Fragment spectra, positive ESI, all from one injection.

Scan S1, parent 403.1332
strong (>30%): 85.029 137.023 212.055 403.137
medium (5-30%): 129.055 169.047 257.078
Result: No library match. Ranked ion formulas (unconfirmed): C14H24N2NaO10+ (100% of fragment height); C16H23N2O10+ (93% of fragment height). Fragments with one fitting formula: 85.029 C4H5O2+. tR 2.1 min.

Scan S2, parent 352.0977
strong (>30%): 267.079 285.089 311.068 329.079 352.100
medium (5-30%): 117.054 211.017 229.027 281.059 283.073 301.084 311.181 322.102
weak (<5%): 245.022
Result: Probably not a sample metabolite as such: iron adduct ion, FeC14H22N3O4+. A better scan would help confirm this. tR 2.1 min.

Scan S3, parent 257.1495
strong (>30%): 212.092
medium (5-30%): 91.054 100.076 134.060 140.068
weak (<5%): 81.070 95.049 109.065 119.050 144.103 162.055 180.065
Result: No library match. Ranked ion formulas (unconfirmed): C12H21N2O4+ (90% of fragment height). If right, neutral C12H20N2O4, [M+H]+. Assuming C12H21N2O4+: peaks explained: 212.092 C10H14NO4+, 180.065 C9H10NO3+, 134.060 C8H8NO+, 100.076 C5H10NO+, 91.054 C7H7+. Mass differences fit C2H7N to 212.092. tR 2.1 min.

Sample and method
Species: Amycolatopsis
Mass spectrometer: Q-Exactive
Study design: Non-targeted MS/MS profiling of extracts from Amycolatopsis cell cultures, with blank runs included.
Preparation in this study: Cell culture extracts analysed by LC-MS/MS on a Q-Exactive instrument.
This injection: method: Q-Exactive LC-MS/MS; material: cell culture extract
Study: Amycolatopsis Extracts
Tags: Amycolatopsis, LC-MS/MS, extracts
